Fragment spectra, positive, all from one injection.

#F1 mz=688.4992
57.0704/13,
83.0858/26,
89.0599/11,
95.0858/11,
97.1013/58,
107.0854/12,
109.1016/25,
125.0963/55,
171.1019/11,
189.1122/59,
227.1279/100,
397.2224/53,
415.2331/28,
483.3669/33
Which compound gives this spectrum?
Fragments: 483.3669 C28H51O6+, 415.2331 C21H35O8+, 227.1279 C12H19O4+, 189.1122 C9H17O4+, 125.0963 C8H13O+, 97.1013 C7H13+. Ion formula probably C37H70NO10+. tR 2.8 min.

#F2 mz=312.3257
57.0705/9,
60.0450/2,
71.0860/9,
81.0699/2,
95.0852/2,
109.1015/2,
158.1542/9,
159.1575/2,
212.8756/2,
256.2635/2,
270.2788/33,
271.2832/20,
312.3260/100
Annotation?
Assigned ions: 270.2788 C17H36NO+, 158.1542 C9H20NO+, 57.0705 C4H9+. Likely formula C20H41NO ([M+H]+, ion C20H42NO+). tR 2.8 min.
Structure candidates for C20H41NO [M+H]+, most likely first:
- N-undecylnonanamide, CCCCCCCCCCCNC(=O)CCCCCCCC, p=30%
- none of these, p=70%

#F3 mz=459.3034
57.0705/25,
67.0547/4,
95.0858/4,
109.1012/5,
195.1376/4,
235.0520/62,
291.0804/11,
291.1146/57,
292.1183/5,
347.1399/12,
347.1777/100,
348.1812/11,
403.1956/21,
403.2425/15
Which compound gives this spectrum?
Precursor loses C4H8 to 403.2425. tR 2.8 min.

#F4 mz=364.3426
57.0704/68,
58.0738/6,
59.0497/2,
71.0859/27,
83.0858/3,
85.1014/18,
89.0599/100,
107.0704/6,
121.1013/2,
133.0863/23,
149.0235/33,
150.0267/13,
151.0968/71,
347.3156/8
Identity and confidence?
[M+NH4]+ of C20H42O4; a weak lead is 2-[2-(2-tetradecoxyethoxy)ethoxy]ethanol, CCCCCCCCCCCCCCOCCOCCOCCO or something close to it. Likely class: Organooxygen compounds. This scan alone may not settle the call. tR 2.8 min.
Structure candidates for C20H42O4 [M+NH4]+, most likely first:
- 2-[2-(2-tetradecoxyethoxy)ethoxy]ethanol, CCCCCCCCCCCCCCOCCOCCOCCO, p=64%
- none of these, p=36%

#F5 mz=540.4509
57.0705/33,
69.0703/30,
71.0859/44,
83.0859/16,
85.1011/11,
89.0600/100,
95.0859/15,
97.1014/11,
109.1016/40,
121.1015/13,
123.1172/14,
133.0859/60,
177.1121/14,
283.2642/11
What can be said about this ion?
Not annotated. tR 2.8 min.

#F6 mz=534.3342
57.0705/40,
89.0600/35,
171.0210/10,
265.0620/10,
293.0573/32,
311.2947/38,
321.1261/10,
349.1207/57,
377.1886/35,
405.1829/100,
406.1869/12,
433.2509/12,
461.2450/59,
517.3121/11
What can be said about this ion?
Ranked ion formulas (unconfirmed): C30H49NO5P+ 0.22. tR 2.8 min.

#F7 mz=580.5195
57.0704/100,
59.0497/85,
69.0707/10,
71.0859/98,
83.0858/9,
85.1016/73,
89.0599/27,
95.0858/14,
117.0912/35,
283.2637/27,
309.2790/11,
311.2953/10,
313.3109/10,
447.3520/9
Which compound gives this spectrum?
Unassigned. tR 2.8 min.

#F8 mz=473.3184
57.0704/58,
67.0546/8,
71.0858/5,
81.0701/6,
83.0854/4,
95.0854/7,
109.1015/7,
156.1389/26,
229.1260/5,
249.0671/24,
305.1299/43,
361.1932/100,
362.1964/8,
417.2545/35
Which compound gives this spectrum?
Fragments: 417.2545 C25H38O3P+, 361.1932 C21H30O3P+, 305.1299 C17H22O3P+, 57.0704 C4H9+. Likely formula C29H45O3P ([M+H]+, ion C29H46O3P+). Likely class: Benzene and substituted derivatives. tR 2.9 min.
Structure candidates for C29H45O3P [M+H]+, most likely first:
- CC(C)(C)c1ccc(OP(C)(=O)Oc2ccc(C(C)(C)C)cc2C(C)(C)C)c(C(C)(C)C)c1, p=25%
- bis(2,4-ditert-butylphenyl) methyl phosphite, COP(Oc1ccc(C(C)(C)C)cc1C(C)(C)C)Oc1ccc(C(C)(C)C)cc1C(C)(C)C, p=14%
- Cc1cc(C(C)(C)C)c(OP(O)Oc2ccc(C(C)(C)C)cc2C(C)(C)C)c(C(C)(C)C)c1, p=11%
- none of these, p=50%

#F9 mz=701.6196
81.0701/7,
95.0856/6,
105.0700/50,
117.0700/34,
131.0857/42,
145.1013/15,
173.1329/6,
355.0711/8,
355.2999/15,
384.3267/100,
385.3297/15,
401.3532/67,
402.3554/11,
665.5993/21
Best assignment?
Fragments: 401.3532 C26H45N2O+, 384.3267 C26H42NO+. Ion formula probably C44H81N2O4+. Likely class: Fatty Acyls. tR 2.9 min.
Structure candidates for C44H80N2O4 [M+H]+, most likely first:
- CCCCCCC(O)CCCCCCCCCCC(=O)NCc1cccc(CNC(=O)CCCCCCCCCCC(O)CCCCCC)c1, p=32%
- none of these, p=68%

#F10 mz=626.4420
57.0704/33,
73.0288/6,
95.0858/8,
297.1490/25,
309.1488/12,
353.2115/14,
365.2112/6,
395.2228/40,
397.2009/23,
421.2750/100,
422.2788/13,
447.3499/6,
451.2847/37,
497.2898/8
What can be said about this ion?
Ranked ion formulas (unconfirmed): C38H60NO6+ 0.80. Under C38H60NO6+: fragment formulas: 421.2750 C28H37O3+, 395.2228 C25H31O4+. tR 2.9 min.

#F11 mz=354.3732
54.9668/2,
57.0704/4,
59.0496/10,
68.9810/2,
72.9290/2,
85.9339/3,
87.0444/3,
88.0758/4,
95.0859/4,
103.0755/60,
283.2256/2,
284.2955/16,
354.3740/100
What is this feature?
Ion formula C23H48NO+; adduct and structure open. tR 2.9 min.

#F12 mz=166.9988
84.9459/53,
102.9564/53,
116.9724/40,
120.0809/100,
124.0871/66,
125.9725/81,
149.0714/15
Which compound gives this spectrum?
No confident match or formula. tR 3.0 min.

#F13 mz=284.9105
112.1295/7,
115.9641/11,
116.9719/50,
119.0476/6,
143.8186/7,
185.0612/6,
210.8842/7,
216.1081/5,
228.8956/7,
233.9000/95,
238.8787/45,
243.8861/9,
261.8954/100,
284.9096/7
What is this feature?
Reads as inorganic or metal-containing ion. tR 3.0 min.

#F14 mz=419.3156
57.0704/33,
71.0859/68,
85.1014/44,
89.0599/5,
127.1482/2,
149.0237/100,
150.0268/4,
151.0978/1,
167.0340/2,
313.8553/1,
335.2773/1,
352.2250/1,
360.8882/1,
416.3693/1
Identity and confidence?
Assigned ions: 149.0237 C8H5O3+, 85.1014 C6H13+, 71.0859 C5H11+, 57.0704 C4H9+. Likely formula C26H42O4 ([M+H]+, ion C26H43O4+). Likely class: Benzene and substituted derivatives. tR 3.1 min.
Structure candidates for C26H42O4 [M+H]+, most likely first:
- Diisononyl phthalate, CC(C)CCCCCCOC(=O)c1ccccc1C(=O)OCCCCCCC(C)C, p=30%
- Bis(3,5,5-trimethylhexyl) phthalate, CC(CCOC(=O)c1ccccc1C(=O)OCCC(C)CC(C)(C)C)CC(C)(C)C, p=5%
- bis(2,4-dimethylheptyl) benzene-1,2-dicarboxylate, CCCC(C)CC(C)COC(=O)c1ccccc1C(=O)OCC(C)CC(C)CCC, p=3%
- none of these, p=62%

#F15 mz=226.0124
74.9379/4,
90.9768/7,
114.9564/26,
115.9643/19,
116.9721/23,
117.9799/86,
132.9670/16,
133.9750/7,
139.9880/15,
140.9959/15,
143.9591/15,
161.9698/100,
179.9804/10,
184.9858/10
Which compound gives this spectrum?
Reads as inorganic or metal-containing ion. tR 3.1 min.

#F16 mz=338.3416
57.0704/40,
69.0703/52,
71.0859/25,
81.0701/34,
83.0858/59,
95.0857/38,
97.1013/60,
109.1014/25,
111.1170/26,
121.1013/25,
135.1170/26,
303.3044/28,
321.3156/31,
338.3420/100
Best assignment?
Assigned ions: 97.1013 C7H13+, 95.0857 C7H11+, 83.0858 C6H11+, 81.0701 C6H9+, 69.0703 C5H9+, 57.0704 C4H9+. Likely formula C22H43NO ([M+H]+, ion C22H44NO+). tR 3.1 min.

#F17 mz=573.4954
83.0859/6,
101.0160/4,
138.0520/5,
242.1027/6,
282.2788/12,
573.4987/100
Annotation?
Ion formula probably C34H66N2NaO3+. Another ion of the same compound would help confirm this. tR 3.1 min.

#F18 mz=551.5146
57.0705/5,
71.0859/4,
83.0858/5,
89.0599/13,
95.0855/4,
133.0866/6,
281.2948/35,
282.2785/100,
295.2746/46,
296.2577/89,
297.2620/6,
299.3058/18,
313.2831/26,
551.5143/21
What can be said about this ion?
Peaks explained: 296.2577 C18H34NO2+, 282.2785 C18H36NO+. Ion formula probably C34H67N2O3+. tR 3.2 min.

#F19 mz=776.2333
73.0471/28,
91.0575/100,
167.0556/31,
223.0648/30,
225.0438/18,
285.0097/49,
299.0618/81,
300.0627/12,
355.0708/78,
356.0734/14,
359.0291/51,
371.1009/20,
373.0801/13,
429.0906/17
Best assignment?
Reads as siloxane background ion. tR 3.2 min.

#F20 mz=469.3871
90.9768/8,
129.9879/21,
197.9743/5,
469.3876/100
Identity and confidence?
Ion formula C26H54NaO5+; adduct and structure open. Another ion of the same compound would help confirm this. tR 3.2 min.

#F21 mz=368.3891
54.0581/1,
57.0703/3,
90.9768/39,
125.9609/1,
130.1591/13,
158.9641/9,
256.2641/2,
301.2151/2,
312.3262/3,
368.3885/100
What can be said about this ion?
Ion formula probably C24H50NO+. This spectrum alone may not be enough to confirm it. tR 3.3 min.

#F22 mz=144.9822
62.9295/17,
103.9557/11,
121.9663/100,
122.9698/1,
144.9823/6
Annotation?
Reads as inorganic or metal-containing ion. tR 3.4 min.

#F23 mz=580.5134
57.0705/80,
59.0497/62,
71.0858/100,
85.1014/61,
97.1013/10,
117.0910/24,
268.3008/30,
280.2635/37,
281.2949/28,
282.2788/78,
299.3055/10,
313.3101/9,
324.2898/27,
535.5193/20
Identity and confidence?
Ion formula probably C32H70NO7+. Likely class: Organooxygen compounds. This scan alone may not settle the call. tR 3.4 min.

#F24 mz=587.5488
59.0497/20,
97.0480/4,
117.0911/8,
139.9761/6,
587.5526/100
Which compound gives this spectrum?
[M+Na]+ of C36H72N2O2; a weak lead is N-[2-(hexadecanoylamino)ethyl]octadecanamide, CCCCCCCCCCCCCCCCCC(=O)NCCNC(=O)CCCCCCCCCCCCCCC or something close to it. Another ion of the same compound would help confirm this. tR 3.4 min.

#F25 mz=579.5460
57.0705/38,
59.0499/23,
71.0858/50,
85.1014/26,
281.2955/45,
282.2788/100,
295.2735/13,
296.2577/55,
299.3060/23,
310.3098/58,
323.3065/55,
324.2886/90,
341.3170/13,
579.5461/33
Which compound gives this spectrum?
Fragments: 324.2886 C20H38NO2+, 323.3065 C20H39N2O+, 310.3098 C20H40NO+, 282.2788 C18H36NO+. Likely formula C36H70N2O3 ([M+H]+, ion C36H71N2O3+). tR 3.4 min.
Structure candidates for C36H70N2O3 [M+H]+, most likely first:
- CCCCCCCCCCCCCCCC(=O)NCCN(C(C)=O)C(=O)CCCCCCCCCCCCCCC (in silico), p=15%
- none of these, p=85%

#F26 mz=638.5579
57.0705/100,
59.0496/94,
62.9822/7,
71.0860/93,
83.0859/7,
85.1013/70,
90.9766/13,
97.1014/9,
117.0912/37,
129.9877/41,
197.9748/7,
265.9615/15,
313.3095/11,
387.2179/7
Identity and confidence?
Assigned ions: 313.3095 C20H41O2+, 117.0912 C6H13O2+, 85.1013 C6H13+, 71.0860 C5H11+, 59.0496 C3H7O+, 57.0705 C4H9+. Likely formula C35H72O8 ([M+NH4]+, ion C35H76NO8+). Likely class: Organooxygen compounds. tR 3.5 min.
Structure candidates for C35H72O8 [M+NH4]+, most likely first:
- CCCCCCCCCCCCCCOCC(C)OCC(C)OCC(C)OCC(C)OCC(C)OCC(C)OCC(C)O (in silico), p=16%
- none of these, p=84%

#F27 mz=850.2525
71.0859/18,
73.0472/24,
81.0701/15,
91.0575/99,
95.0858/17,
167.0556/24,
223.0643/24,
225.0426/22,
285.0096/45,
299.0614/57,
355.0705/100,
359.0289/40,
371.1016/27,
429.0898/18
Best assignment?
Reads as siloxane background ion. tR 3.5 min.

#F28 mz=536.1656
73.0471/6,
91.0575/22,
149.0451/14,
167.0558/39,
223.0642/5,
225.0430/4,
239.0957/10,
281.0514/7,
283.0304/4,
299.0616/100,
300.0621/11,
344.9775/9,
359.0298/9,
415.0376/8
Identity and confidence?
Reads as siloxane background ion. tR 3.5 min.

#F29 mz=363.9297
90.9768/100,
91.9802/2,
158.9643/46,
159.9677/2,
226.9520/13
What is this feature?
Reads as inorganic or metal-containing ion. tR 3.6 min.
